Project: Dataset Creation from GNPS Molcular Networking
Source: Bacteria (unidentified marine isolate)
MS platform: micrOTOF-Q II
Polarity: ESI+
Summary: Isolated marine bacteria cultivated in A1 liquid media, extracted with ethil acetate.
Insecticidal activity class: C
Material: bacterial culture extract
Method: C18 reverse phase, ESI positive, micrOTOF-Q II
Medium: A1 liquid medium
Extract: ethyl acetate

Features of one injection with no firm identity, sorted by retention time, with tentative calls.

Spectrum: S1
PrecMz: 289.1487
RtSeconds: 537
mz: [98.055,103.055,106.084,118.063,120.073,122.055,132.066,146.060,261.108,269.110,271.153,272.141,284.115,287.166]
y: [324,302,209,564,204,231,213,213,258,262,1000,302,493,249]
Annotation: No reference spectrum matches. No confident formula. By mass alone: 106.084 C4H12NO2+.

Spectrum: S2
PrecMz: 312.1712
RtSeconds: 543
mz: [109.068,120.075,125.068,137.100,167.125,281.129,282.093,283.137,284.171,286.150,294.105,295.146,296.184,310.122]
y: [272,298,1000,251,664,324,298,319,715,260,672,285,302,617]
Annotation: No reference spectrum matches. No confident formula. Losses from the precursor: CH5N to 281.129.

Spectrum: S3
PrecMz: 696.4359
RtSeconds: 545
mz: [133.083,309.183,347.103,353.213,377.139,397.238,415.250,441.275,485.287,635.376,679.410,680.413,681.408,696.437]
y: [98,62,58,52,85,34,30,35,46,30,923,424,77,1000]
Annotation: [M+NH4]+ of C30H62O16; best candidate, uncertain: HO-PEG15-OH, OCCOCCOCCOCCOCCOCCOCCOCCOCCOCCOCCOCCOCCOCCOCCO. Estimated probability 0.55.
Peak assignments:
  696.437 precursor
  679.410 C30H63O16+ loss of NH3
  309.183 C21H25O2+
Ranked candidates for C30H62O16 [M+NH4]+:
  HO-PEG15-OH, OCCOCCOCCOCCOCCOCCOCCOCCOCCOCCOCCOCCOCCOCCOCCO 55%
  something else 45%

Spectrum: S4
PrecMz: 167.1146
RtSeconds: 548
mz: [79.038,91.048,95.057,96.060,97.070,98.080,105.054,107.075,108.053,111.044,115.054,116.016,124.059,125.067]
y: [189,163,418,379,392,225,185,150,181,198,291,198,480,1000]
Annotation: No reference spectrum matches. No confident formula. Losses from the precursor: C3H6 to 125.067.

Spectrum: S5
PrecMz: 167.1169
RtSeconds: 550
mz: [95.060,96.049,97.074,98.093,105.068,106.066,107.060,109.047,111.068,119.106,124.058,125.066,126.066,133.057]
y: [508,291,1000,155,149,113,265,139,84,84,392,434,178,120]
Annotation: C9H15N2O+; most likely C9H14N2O as [M+H]+. No structure assigned. Estimated probability 0.70.
Peak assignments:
  107.060 C6H7N2+ loss of C3H8O
  106.066 C7H8N+ loss of C2H7NO
  105.068 C8H9+ loss of CH6N2O
  97.074 C5H9N2+ loss of C4H6O
  95.060 C5H7N2+ loss of C4H8O
Ranked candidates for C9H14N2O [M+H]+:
  3-Isobutyl-2-methoxypyrazine, COc1nccnc1CC(C)C 38%
  something else 62%

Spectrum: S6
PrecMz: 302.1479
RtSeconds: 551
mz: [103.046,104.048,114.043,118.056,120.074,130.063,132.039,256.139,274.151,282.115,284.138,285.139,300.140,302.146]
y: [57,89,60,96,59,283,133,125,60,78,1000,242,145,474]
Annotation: Best ion formula, uncertain: C16H20N3O3+. A better scan would help confirm this. Estimated probability 0.71.
Peak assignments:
  284.138 C16H18N3O2+ loss of H2O
  274.151 C15H20N3O2+ loss of CO
  132.039 C3H6N3O3+ loss of C13H14
  130.063 C9H8N+ loss of C7H12N2O3
  104.048 C7H6N+ loss of C9H14N2O3

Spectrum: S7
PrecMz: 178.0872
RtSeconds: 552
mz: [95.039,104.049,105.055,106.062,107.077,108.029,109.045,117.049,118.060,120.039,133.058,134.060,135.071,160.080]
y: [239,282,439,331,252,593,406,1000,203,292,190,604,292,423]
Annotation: Best ion formula, uncertain: C10H12NO2+. Some main peaks are unassigned, so the spectrum may be mixed.

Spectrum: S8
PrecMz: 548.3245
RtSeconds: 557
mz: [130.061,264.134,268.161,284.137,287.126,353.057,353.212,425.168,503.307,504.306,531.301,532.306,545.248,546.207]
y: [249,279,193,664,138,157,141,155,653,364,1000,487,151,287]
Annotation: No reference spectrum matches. Formula candidates: C27H50NO8S+ (78% of fragment height).

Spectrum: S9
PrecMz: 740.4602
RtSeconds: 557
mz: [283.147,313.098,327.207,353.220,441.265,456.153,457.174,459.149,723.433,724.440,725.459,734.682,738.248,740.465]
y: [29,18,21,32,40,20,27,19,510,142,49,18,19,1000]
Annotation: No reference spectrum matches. No confident formula. Losses from the precursor: NH3 to 723.433.

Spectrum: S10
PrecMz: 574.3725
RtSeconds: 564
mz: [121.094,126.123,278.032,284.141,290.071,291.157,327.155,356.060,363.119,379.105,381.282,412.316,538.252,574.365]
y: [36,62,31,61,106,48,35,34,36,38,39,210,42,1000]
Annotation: Best ion formula, uncertain: C33H52NO7+. A better scan would help confirm this. Estimated probability 0.69.
Peak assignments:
  574.365 precursor
  381.282 C19H41O7+ loss of C14H11N
  327.155 C20H23O4+
  291.157 C17H23O4+
  284.141 C21H18N+
Ranked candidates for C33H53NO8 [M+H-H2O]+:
  Edpetiline, CC1CCC2N(C1)CC1C3CC4C(CC(=O)C5CC(OC6OC(CO)C(O)C(O)C6O)CCC54C)C3CCC1C2(C)O 11%
  something else 89%

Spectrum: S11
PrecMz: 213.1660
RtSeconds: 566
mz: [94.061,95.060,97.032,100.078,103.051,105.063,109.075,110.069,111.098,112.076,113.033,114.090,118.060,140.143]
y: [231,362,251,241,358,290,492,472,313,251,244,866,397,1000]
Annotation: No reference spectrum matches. No confident formula.

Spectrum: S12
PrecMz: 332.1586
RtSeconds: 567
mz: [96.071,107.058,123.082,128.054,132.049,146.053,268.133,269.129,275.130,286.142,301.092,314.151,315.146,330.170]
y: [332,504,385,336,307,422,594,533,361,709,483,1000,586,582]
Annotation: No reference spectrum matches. Formula candidates: C17H22N3O4+ (44% of fragment height).

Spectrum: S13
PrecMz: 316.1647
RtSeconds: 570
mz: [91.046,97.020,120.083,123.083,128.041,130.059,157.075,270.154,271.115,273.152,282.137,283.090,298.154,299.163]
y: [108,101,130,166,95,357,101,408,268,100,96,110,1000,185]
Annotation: C17H22N3O3+; most likely C17H21N3O3 as [M+H]+. No structure assigned. A better scan would help confirm this. Estimated probability 0.86.
Peak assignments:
  298.154 C17H20N3O2+ loss of H2O
  157.075 C10H9N2+ loss of C7H13NO3
  130.059 C4H8N3O2+ loss of C13H14O
Ranked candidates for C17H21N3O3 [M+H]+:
  CC(C)CC1NC(=O)C2CC3(O)c4ccccc4NC3N2C1=O 25%
  something else 75%

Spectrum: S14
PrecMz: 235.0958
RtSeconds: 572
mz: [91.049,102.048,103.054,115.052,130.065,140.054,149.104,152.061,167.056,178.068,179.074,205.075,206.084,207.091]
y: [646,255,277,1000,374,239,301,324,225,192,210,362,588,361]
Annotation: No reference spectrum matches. No confident formula. Losses from the precursor: C5H8O4 to 103.054.

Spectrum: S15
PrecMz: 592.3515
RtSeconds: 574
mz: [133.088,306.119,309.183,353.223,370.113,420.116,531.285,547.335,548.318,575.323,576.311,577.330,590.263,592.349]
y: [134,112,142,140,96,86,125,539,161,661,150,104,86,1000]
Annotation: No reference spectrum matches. No confident formula. Losses from the precursor: NH3 to 575.323.

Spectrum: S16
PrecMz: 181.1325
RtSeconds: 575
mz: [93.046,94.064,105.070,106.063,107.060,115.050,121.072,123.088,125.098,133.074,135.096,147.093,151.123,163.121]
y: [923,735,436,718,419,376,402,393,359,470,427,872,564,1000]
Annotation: Best ion formula, uncertain: C10H17N2O+. Estimated probability 0.63.
Peak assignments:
  163.121 C10H15N2+ loss of H2O
  151.123 C9H15N2+ loss of CH2O
  147.093 C9H11N2+ loss of CH6O
  133.074 C8H9N2+ loss of C2H8O
  107.060 C6H7N2+ loss of C4H10O
  106.063 C7H8N+ loss of C3H9NO
  105.070 C8H9+ loss of C2H8N2O
  94.064 C6H8N+ loss of C4H9NO

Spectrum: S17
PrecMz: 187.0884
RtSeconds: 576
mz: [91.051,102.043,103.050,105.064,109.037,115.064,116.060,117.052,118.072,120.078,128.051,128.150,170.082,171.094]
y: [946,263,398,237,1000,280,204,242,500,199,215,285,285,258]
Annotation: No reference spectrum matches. No confident formula.

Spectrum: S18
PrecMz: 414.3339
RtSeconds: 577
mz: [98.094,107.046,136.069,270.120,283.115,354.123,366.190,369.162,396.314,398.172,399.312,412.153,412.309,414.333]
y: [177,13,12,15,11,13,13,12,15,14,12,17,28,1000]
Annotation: Best ion formula, uncertain: C27H44NO2+. A better scan would help confirm this.

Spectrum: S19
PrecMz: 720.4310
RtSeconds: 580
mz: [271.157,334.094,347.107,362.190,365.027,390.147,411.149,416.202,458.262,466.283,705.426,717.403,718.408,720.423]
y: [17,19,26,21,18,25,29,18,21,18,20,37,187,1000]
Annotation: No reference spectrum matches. Formula candidates: C39H62NO11+ (84% of fragment height).

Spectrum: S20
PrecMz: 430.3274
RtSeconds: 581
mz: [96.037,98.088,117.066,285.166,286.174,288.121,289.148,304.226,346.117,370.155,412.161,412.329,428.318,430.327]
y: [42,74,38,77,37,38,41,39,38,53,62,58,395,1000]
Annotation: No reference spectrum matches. No confident formula.

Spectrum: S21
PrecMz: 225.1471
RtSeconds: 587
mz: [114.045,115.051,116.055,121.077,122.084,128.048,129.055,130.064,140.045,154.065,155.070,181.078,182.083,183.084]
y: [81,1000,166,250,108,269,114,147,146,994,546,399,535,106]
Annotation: Best ion formula, uncertain: C13H21O3+. A better scan would help confirm this. Some main peaks are unassigned, so the spectrum may be mixed.

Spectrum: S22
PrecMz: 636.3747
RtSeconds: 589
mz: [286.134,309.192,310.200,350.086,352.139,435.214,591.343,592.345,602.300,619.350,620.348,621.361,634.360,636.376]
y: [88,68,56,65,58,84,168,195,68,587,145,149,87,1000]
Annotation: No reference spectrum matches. Formula candidates: C40H50N3O4+ (88% of fragment height).

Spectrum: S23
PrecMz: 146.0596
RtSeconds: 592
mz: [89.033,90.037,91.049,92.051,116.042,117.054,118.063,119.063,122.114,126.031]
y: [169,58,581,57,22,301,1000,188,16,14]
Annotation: Composition C9H8NO+; not identified further. A better scan would help confirm this. Some main peaks are unassigned, so the spectrum may be mixed.

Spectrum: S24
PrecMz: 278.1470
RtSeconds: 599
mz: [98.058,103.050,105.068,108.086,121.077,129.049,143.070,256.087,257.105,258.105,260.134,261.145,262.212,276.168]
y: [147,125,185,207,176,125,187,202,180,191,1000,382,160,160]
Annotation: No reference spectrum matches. Formula candidates: C12H21N3NaO3+ (49% of fragment height). Losses from the precursor: H2O to 260.134.

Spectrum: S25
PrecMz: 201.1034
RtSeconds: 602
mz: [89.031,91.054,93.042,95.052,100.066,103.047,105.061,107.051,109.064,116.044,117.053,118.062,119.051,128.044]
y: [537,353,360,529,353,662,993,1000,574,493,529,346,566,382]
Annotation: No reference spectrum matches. No confident formula.

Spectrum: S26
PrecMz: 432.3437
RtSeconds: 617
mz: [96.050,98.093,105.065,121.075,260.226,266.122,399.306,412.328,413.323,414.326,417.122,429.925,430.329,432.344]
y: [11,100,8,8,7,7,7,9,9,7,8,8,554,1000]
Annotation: Best ion formula, uncertain: C27H46NO3+. A better scan would help confirm this.

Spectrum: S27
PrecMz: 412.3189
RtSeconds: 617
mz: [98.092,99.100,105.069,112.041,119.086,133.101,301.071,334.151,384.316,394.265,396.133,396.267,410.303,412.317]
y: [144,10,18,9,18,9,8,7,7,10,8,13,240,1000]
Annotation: Composition C27H42NO2+; not identified further.

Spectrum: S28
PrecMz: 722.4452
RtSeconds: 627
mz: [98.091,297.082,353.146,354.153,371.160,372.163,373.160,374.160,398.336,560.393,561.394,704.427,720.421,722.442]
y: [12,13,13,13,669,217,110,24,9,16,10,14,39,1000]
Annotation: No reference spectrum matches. Formula candidates: C39H64NO11+ (93% of fragment height).

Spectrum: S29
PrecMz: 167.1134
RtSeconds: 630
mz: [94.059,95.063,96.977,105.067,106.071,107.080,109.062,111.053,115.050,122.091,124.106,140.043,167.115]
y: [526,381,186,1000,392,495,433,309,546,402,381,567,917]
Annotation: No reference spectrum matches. No confident formula. Losses from the precursor: HNCO to 124.106, CH3NO to 122.091.
